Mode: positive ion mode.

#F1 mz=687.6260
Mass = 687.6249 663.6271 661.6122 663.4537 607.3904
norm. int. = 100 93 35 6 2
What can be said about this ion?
Best ion formula, uncertain: C45H83O4+. Elutes at 689 s.

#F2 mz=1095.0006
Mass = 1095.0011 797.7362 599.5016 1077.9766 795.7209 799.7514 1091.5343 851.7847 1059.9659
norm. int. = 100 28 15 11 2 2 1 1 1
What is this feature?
Best ion formula, uncertain: C71H132NO6+. Elutes at 717 s.
Assigned peaks: 795.7209 C53H95O4+; 797.7362 C53H97O4+; 799.7514 C53H99O4+; 1077.9766 C71H129O6+; 1095.0011 precursor

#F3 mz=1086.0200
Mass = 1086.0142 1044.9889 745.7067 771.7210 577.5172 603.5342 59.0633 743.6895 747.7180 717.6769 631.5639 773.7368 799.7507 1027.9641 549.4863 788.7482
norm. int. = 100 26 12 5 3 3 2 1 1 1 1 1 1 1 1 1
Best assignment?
Best ion formula, uncertain: C69H133N2O6+. Another ion of the same compound would help confirm this. Confidence 0.73. Elutes at 728 s.
Assigned peaks: 717.6769 C47H89O4+; 1044.9889 C67H130NO6+; 1086.0142 precursor

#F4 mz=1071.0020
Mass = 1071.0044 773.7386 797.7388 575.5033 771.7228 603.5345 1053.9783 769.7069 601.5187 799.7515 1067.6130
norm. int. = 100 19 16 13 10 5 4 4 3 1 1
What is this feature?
Best ion formula, uncertain: C69H132NO6+. Elutes at 730 s.
Assigned peaks: 601.5187 C39H69O4+; 603.5345 C39H71O4+; 769.7069 C51H93O4+; 771.7228 C51H95O4+; 773.7386 C51H97O4+; 797.7388 C53H97O4+; 799.7515 C53H99O4+; 1053.9783 C69H129O6+; 1071.0044 precursor

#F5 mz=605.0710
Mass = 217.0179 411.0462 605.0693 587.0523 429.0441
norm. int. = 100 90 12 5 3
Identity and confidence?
Tentative formulas, best first: C17H27NaO20P+ (score 0.22, explains 88%). Elutes at 768 s.

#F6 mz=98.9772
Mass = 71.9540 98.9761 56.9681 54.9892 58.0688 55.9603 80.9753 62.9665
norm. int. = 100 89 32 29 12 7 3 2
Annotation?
Likely inorganic or metal-containing ion. Confidence 0.80. Elutes at 792 s.

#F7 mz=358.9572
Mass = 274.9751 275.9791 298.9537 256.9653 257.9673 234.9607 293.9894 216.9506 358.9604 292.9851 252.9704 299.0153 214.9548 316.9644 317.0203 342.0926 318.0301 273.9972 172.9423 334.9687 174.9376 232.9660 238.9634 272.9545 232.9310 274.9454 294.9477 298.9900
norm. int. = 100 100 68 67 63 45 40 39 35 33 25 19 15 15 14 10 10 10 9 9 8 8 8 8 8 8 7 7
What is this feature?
Likely inorganic or metal-containing ion. Confidence 0.65. Elutes at 806 s.

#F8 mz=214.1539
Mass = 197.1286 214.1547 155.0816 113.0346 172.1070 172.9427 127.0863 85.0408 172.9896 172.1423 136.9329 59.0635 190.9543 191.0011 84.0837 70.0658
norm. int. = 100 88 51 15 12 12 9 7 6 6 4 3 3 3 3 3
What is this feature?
Ion C10H20N3O2+, likely [M+H]+ of C10H19N3O2; structure open. This scan alone may not settle the call. Confidence 0.73. Elutes at 825 s.
Assigned peaks: 113.0346 C4H5N2O2+; 127.0863 C6H11N2O+; 155.0816 C7H11N2O2+; 197.1286 C10H17N2O2+; 214.1547 precursor

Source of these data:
Sample origin: Rattus norvegicus
Preparation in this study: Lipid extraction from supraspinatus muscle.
Health: rotator cuff tear
Setting: right shoulder
Material: supraspinatus muscle
Time: 60 days after surgery
Title: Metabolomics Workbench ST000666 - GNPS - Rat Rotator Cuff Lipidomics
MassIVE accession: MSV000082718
